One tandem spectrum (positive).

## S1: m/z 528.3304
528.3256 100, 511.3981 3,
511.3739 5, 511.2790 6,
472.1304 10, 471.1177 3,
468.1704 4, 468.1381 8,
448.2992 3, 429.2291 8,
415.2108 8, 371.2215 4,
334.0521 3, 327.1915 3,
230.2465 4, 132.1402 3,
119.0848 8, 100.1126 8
Fragments with one fitting formula: 119.0848 C9H11+, 100.1126 C6H14N+. Observed at 52 s.

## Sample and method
Source: Rattus norvegicus
This injection: strain: high responder to training (HRT); material: plasma; sex: Female; method: RP LC-QTOF; time: 106 week of age; treatment: untrained control
Dataset: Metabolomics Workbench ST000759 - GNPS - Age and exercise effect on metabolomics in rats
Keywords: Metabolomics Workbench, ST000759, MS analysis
